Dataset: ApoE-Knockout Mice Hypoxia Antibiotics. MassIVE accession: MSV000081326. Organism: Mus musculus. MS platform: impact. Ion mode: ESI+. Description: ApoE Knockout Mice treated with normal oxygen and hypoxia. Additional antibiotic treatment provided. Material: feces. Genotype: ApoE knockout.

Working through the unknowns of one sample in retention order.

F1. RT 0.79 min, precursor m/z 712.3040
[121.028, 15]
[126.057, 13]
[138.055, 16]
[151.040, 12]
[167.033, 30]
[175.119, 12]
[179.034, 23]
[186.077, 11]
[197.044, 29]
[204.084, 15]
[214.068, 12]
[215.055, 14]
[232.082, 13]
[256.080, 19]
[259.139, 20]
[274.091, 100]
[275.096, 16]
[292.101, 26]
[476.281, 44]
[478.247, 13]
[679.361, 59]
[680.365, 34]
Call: No formula scored well. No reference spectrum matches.

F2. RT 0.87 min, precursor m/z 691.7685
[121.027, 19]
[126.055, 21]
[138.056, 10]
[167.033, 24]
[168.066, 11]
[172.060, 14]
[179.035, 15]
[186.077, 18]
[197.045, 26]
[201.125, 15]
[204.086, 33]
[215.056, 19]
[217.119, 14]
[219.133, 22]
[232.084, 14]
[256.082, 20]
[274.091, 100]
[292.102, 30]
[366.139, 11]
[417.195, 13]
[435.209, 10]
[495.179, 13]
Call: Fragments with one fitting formula: 168.066 C8H10NO3+, 138.056 C7H8NO2+. No formula scored well. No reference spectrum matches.

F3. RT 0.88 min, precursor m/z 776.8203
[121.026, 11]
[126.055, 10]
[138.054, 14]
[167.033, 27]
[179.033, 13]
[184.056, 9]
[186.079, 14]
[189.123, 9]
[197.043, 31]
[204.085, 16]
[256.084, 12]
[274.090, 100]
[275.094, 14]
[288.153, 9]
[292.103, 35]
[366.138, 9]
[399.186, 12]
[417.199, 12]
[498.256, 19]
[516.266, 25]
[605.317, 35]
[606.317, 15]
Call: Fragments with one fitting formula: 126.055 C6H8NO2+. No formula scored well. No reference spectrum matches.

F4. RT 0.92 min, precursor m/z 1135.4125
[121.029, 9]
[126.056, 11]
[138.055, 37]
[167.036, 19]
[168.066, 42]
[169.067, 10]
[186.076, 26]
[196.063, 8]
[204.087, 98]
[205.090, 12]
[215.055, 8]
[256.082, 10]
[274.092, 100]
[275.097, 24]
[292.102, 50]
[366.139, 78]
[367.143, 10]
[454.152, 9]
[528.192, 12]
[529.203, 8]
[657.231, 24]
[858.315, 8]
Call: Fragments with one fitting formula: 168.066 C8H10NO3+, 126.056 C6H8NO2+. No formula scored well. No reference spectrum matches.

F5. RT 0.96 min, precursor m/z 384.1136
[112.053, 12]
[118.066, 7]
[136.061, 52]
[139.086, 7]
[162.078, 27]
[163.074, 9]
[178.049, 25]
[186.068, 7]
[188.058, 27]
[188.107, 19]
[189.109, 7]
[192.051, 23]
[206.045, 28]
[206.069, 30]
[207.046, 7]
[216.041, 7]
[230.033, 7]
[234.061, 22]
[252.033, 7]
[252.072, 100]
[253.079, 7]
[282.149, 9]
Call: [M+H]+ of C14H17N5O8, probably S-N6-succinyladenosine, O=C(O)CC(Nc1ncnc2c1ncn2C1OC(CO)C(O)C1O)C(=O)O. (p = 0.82).
Fragment ions: 118.066: C8H8N+ | 139.086: C7H11N2O+ | 162.078: C7H8N5+ | 178.049: C9H8NO3+ | 188.058: C10H8N2O2+• | 188.107: C12H14NO+ | 192.051: C7H6N5O2+ | 206.045: C10H8NO4+ | 206.069: C10H10N2O3+• | 216.041: C10H6N3O3+ | 252.072: C9H10N5O4+ (*n1cnc2c(NC(CC(=O)O)C(=O)O)ncnc21)
Structure candidates for C14H17N5O8 [M+H]+, most likely first: S-N6-succinyladenosine, O=C(O)CC(Nc1ncnc2c1ncn2C1OC(CO)C(O)C1O)C(=O)O (0.82) | not listed (0.18)

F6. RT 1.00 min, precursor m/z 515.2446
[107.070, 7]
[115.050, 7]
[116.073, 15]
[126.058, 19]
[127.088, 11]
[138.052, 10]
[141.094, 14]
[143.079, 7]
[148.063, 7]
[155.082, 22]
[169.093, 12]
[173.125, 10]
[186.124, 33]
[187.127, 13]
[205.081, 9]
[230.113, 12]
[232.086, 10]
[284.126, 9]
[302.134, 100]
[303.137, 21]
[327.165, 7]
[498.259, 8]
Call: Likely formula C21H34N6O9 ([M+H]+, ion C21H35N6O9+). Class: Carboxylic acids and derivatives. This scan alone may not settle the call. (p = 0.90).
Fragment ions: 107.070: C4H11O3+ | 115.050: C4H7N2O2+ | 155.082: C7H11N2O2+ | 186.124: C8H16N3O2+ | 230.113: C9H16N3O4+ | 232.086: C15H10N3+ | 302.134: C12H20N3O6+
Structure candidates for C21H34N6O9 [M+H]+, most likely first: CC(C)C(NC(=O)C(N)CC(N)=O)C(=O)N1CCCC1C(=O)NCC(=O)NC(CCC(=O)O)C(=O)O (in silico) (0.19) | not listed (0.81)

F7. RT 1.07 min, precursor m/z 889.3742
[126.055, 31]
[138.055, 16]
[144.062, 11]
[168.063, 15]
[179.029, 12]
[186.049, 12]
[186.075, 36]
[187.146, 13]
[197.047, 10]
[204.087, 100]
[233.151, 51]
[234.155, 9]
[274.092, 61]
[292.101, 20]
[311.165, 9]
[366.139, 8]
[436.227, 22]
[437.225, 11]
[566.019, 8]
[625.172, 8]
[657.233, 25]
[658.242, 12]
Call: Ion formula probably C35H61N4O22+. (p = 0.71).
Fragment ions: 126.055: C6H8NO2+ | 138.055: C7H8NO2+ | 179.029: C4H7N2O6+ | 186.075: C8H12NO4+ | 204.087: C8H14NO5+ | 233.151: C13H19N3O+• | 274.092: C11H16NO7+ | 311.165: C20H23O3+ | 366.139: C14H24NO10+ | 566.019: C13H16N3O22+ | 625.172: C23H33N2O18+

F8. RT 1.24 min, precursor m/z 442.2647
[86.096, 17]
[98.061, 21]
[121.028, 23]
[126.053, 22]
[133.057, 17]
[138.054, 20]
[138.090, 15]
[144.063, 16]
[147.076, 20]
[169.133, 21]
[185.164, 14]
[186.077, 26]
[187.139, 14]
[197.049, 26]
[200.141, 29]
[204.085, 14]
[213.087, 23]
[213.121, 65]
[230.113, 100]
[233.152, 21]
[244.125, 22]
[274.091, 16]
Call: Ion formula probably C20H36N5O6+. The call may need more than this one scan. (p = 0.66).
Fragment ions: 86.096: C5H12N+ | 98.061: C5H8NO+ | 121.028: C7H5O2+ | 126.053: C4H6N4O+• | 138.054: C5H6N4O+• | 138.090: C8H12NO+ | 147.076: C5H11N2O3+ | 169.133: C9H17N2O+ | 185.164: C10H21N2O+ | 213.087: C9H13N2O4+ | 213.121: C8H15N5O2+• | 230.113: C9H16N3O4+ | 233.152: C13H19N3O+• | 244.125: C5H18N5O6+ | 274.091: C9H14N4O6+•

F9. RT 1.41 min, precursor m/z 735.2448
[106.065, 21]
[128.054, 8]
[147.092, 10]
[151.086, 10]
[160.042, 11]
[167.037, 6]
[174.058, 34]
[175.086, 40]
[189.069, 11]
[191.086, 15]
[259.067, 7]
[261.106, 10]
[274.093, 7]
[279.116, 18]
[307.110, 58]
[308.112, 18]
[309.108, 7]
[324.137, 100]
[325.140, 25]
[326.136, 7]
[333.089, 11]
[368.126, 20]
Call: Ion formula probably C32H43N6O10S2+. (p = 0.89).
Fragment ions: 106.065: C7H8N+ | 128.054: C6H10NS+ | 147.092: C9H11N2+ | 151.086: C8H11N2O+ | 160.042: C6H10NO2S+ | 167.037: C5H11O4S+ | 174.058: C7H12NO2S+ | 175.086: C10H11N2O+ | 191.086: C15H11+ | 261.106: C14H17N2OS+
Structure candidates for C16H21N3O5S [2M+H]+, most likely first: CC1(C)SC(C(NC(=O)C(N)c2ccccc2)C(=O)O)NC1C(=O)O (0.30) | not listed (0.70)

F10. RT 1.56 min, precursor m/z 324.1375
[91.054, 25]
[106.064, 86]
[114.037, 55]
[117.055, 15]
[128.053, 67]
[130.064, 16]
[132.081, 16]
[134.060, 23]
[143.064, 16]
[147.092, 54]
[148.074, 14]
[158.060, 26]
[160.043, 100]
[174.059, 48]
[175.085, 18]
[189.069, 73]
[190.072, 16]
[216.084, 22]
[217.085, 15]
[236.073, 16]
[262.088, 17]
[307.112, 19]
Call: [M+H]+ of C15H21N3O3S, probably CC1(C)SC(CNC(=O)C(N)c2ccccc2)NC1C(=O)O. (p = 0.77).
Fragment ions: 91.054: C7H7+ benzyl/tropylium | 106.064: C7H8N+ (*C(N)c1ccccc1) | 114.037: C5H8NS+ | 117.055: C5H9O3+ | 128.053: C6H10NS+ | 130.064: C9H8N+ | 132.081: C9H10N+ | 134.060: C8H8NO+ (*C(=O)C(N)c1ccccc1) | 143.064: C6H11N2S+ | 147.092: C9H11N2+ | 158.060: C10H8NO+ | 160.043: C6H10NO2S+ (*C1NC(C(=O)O)C(C)(C)S1) | 174.059: C7H12NO2S+ (*CC1NC(C(=O)O)C(C)(C)S1) | 189.069: C7H13N2O2S+ (*NCC1NC(C(=O)O)C(C)(C)S1) | 216.084: C13H14NS+ | 217.085: C13H13O3+ | 236.073: C12H14NO2S+ (C3H8N2O lost) | 262.088: C14H16NO2S+ (CH6N2O lost) | 307.112: C15H19N2O3S+ (NH3 lost)
Structure candidates for C15H21N3O3S [M+H]+, most likely first: CC1(C)SC(CNC(=O)C(N)c2ccccc2)NC1C(=O)O (0.77) | not listed (0.23)

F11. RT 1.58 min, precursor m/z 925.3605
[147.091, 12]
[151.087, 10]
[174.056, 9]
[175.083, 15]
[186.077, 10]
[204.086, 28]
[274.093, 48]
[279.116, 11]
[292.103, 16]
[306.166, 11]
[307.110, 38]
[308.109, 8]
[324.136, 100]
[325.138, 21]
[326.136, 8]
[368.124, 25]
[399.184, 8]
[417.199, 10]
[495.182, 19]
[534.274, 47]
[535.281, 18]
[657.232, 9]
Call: Fragments with one fitting formula: 147.091 C9H11N2+. No formula scored well. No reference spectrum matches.

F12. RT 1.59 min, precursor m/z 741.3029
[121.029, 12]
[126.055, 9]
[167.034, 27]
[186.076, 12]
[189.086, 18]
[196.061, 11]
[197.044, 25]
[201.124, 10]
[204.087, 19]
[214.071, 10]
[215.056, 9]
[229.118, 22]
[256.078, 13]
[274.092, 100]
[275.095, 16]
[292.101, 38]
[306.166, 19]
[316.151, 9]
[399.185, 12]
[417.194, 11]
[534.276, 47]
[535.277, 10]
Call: Fragments with one fitting formula: 126.055 C6H8NO2+. Ranked ion formulas (unconfirmed): C29H49N4O18+, score 0.09. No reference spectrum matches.

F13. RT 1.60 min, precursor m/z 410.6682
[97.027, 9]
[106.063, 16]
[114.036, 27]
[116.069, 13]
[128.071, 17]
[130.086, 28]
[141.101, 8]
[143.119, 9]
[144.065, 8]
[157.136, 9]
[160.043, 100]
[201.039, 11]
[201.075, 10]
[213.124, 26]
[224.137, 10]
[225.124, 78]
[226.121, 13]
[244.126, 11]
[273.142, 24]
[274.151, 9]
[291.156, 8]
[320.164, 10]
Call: Fragments with one fitting formula: 144.065 C6H10NO3+, 128.071 C6H10NO2+. No formula scored well. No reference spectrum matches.

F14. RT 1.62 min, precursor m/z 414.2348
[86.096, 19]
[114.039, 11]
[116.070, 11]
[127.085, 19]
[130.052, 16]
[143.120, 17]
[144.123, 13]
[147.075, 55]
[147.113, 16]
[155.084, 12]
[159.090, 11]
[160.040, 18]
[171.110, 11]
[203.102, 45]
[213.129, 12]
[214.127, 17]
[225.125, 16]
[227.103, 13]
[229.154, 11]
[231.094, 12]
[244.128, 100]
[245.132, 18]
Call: Ion formula probably C18H32N5O6+. (p = 0.52).
Fragment ions: 86.096: C5H12N+ | 116.070: C5H10NO2+ | 130.052: C8H6N2+• | 147.113: C6H15N2O2+ | 203.102: C8H15N2O4+ | 225.125: C14H15N3+• | 227.103: C10H15N2O4+ | 229.154: C11H21N2O3+ | 244.128: C10H18N3O4+

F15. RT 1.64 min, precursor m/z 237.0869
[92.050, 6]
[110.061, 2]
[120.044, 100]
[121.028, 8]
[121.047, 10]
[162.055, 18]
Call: [M+H]+ of C11H12N2O4, probably 2-[(4-acetamidobenzoyl)amino]acetic acid, CC(=O)Nc1ccc(C(=O)NCC(=O)O)cc1. Class: Benzene and substituted derivatives. (p = 0.74).
Fragment ions: 92.050: C6H6N+ | 120.044: C7H6NO+ | 121.028: C7H5O2+ | 162.055: C9H8NO2+ (*C(=O)c1ccc(NC(C)=O)cc1)
Structure candidates for C11H12N2O4 [M+H]+, most likely first: 2-[(4-acetamidobenzoyl)amino]acetic acid, CC(=O)Nc1ccc(C(=O)NCC(=O)O)cc1 (0.74) | not listed (0.26)

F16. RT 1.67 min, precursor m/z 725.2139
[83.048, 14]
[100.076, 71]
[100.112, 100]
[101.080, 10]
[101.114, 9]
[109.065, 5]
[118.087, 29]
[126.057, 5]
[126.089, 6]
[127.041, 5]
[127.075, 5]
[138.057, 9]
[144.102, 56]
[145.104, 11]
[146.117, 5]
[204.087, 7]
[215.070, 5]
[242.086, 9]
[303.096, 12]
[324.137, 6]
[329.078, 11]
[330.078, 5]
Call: Fragments with one fitting formula: 146.117 C7H16NO2+, 118.087 C5H12NO2+, 100.112 C6H14N+. No formula scored well. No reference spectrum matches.

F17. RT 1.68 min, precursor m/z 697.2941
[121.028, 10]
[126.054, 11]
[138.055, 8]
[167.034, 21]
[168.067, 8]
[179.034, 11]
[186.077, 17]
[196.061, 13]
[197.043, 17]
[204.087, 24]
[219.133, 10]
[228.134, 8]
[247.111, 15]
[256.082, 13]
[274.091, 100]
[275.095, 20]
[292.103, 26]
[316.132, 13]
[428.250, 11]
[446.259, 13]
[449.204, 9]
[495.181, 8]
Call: Fragments with one fitting formula: 138.055 C7H8NO2+. No formula scored well. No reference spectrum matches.

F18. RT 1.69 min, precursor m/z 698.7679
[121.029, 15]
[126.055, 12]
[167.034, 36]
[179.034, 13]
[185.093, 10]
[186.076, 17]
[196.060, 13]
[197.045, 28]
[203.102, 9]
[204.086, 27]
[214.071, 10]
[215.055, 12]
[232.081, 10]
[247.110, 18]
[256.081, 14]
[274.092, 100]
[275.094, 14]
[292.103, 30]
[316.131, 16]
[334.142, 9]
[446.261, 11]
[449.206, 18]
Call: No formula scored well. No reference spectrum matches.

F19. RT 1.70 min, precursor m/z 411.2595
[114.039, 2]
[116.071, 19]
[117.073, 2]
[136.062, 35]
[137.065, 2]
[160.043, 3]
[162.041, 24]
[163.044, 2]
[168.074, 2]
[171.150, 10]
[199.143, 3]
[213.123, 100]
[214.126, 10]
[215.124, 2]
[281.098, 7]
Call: Tentatively CC(C)C(N)C(=O)NC(C(=O)N1CCCC1C(=O)N1CCCC1C(=O)O)C(C)C or a related isomer (C20H34N4O5, [M+H]+). Class: Polypeptides. (p = 0.62).
Fragment ions: 116.071: C5H10NO2+ | 136.062: C7H8N2O+• | 171.150: C9H19N2O+ | 213.123: C10H17N2O3+
Structure candidates for C20H34N4O5 [M+H]+, most likely first: CC(C)C(N)C(=O)NC(C(=O)N1CCCC1C(=O)N1CCCC1C(=O)O)C(C)C (0.62) | not listed (0.38)

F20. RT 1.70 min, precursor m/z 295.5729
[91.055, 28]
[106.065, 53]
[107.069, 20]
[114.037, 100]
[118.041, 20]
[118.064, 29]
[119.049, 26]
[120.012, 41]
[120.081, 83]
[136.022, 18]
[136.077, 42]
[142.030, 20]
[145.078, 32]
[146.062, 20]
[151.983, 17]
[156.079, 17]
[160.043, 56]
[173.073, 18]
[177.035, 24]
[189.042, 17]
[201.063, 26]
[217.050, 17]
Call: No formula scored well. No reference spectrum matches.

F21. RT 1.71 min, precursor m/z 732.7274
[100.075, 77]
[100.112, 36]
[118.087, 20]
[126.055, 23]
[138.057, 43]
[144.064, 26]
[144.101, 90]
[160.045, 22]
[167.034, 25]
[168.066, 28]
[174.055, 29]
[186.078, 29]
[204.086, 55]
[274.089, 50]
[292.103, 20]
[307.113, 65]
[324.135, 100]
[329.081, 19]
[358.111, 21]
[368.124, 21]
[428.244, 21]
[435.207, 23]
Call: Fragments with one fitting formula: 168.066 C8H10NO3+, 126.055 C6H8NO2+, 118.087 C5H12NO2+, 100.112 C6H14N+. No formula scored well. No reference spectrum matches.

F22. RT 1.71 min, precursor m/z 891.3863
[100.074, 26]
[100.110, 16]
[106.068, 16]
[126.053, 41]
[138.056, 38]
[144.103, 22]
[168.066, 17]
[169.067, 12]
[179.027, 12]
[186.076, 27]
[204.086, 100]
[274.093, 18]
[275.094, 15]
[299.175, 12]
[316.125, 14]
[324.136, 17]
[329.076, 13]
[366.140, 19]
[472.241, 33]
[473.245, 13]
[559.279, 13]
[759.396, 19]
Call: Fragments with one fitting formula: 168.066 C8H10NO3+, 144.103 C7H14NO2+. No formula scored well. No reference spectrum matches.
